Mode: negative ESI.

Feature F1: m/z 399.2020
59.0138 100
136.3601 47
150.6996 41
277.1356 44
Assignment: Best ion formula, uncertain: C20H31O8-. A better scan would help confirm this. Much of the strong signal is not assigned to this ion. The spectrum may be mixed. Elutes at 27.5 min. Energy setting: 30.

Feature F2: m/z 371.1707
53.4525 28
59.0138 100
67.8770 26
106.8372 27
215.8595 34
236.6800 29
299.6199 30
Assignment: Ion formula C18H27O8-; adduct and structure open. A better scan would help confirm this. Much of the strong signal is not assigned to this ion. The spectrum may be mixed. Elutes at 27.6 min. Energy setting: 30.

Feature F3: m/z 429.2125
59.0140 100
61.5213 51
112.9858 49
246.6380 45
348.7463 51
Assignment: Best ion formula, uncertain: C21H33O9-. A better scan would help confirm this. Much of the strong signal is not assigned to this ion. The spectrum may be mixed. Elutes at 27.6 min. Energy setting: 30.

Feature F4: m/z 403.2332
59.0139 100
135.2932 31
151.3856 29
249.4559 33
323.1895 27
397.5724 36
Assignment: Ion formula C20H35O8-; adduct and structure open. A better scan would help confirm this. Much of the strong signal is not assigned to this ion. The spectrum may be mixed. Elutes at 27.6 min. Energy setting: 30.

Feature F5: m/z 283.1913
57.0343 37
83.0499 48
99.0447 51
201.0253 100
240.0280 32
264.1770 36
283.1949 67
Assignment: Ion formula C16H27O4-; adduct and structure open. A better scan would help confirm this. The spectrum may be mixed. Elutes at 27.6 min. Energy setting: 30.

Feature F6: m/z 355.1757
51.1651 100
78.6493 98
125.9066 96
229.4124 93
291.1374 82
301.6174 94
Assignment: Best ion formula, uncertain: C18H27O7-. This ion alone may not settle the call. Much of the strong signal is not assigned to this ion. The spectrum may be mixed. Elutes at 27.6 min. Energy setting: 30.

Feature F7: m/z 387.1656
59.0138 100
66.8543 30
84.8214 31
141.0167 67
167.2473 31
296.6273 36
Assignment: Ion formula C18H27O9-; adduct and structure open. A better scan would help confirm this. Much of the strong signal is not assigned to this ion. The spectrum may be mixed. Elutes at 27.6 min. Energy setting: 30.

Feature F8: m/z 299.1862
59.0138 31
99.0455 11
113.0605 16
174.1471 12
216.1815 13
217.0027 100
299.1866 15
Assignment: Best ion formula, uncertain: C16H27O5-. This ion alone may not settle the call. The spectrum may be mixed. Elutes at 27.6 min. Energy setting: 30.

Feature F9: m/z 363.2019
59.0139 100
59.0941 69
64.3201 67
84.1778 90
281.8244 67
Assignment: Best ion formula, uncertain: C17H31O8-. A better scan would help confirm this. Much of the strong signal is not assigned to this ion. The spectrum may be mixed. Elutes at 27.6 min. Energy setting: 30.

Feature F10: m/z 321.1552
59.0137 100 C2H3O2-
72.7426 31
81.5437 30
142.1259 29
Assignment: Best ion formula, uncertain: C14H25O8-. A better scan would help confirm this. Elutes at 27.6 min. Energy setting: 30.

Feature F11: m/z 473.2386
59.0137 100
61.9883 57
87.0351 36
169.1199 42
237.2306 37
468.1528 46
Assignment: Best ion formula, uncertain: C23H37O10-. A better scan would help confirm this. Much of the strong signal is not assigned to this ion. The spectrum may be mixed. Elutes at 27.6 min. Energy setting: 30.

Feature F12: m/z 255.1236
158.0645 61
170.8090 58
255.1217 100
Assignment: Best ion formula, uncertain: C13H19O5-. A better scan would help confirm this. The spectrum may be mixed. Elutes at 27.6 min. Energy setting: 30.

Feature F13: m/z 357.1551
59.0140 100 C2H3O2-
68.9621 29
80.1354 30
87.0085 52 C3H3O3-
89.6291 35
127.7473 36
Assignment: Best ion formula, uncertain: C17H25O8-. The spectrum may be mixed. Elutes at 27.6 min. Energy setting: 30.

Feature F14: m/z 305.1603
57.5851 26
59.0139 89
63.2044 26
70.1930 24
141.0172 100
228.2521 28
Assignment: Ion formula C14H25O7-; adduct and structure open. This ion alone may not settle the call. Much of the strong signal is not assigned to this ion. The spectrum may be mixed. Elutes at 27.6 min. Energy setting: 30.

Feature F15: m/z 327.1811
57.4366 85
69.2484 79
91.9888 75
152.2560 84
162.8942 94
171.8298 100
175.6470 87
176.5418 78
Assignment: Best ion formula, uncertain: C17H27O6-. A better scan would help confirm this. Much of the strong signal is not assigned to this ion. The spectrum may be mixed. Elutes at 27.6 min. Energy setting: 30.

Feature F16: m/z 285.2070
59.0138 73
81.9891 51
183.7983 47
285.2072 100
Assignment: Best ion formula, uncertain: C16H29O4-. The spectrum may be mixed. Elutes at 27.6 min. Energy setting: 30.

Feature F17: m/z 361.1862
59.0139 100 C2H3O2-
64.0252 31
87.0085 35 C3H3O3-
100.1590 34
Assignment: Ion formula C17H29O8-; adduct and structure open. The spectrum may be mixed. Elutes at 27.6 min. Energy setting: 30.

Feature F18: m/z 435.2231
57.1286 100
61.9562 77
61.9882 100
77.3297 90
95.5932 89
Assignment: Best ion formula, uncertain: C20H35O10-. A better scan would help confirm this. Much of the strong signal is not assigned to this ion. Elutes at 27.6 min. Energy setting: 30.

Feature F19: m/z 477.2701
57.0348 32 C3H5O-
59.0138 100 C2H3O2-
61.9883 44
97.0661 30 C6H9O-
368.8126 29
377.7195 27
429.0499 29
Assignment: Best ion formula, uncertain: C23H41O10-. This ion alone may not settle the call. The spectrum may be mixed. Elutes at 27.6 min. Energy setting: 30.

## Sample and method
Sample origin: Caenorhabditis elegans
Mass spectrometer: Thermo Orbitrap ID-X Tribrid
Study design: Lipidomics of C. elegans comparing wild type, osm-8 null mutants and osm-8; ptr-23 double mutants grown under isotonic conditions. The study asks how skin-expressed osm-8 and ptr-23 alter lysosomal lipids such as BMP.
Material: whole worms (day 1 adults)
Genotype: wild type
Medium: NGM plates with OP50, 51 mM NaCl
Time: day 1 adult
Method: negative mode lipidomics, C18
Title: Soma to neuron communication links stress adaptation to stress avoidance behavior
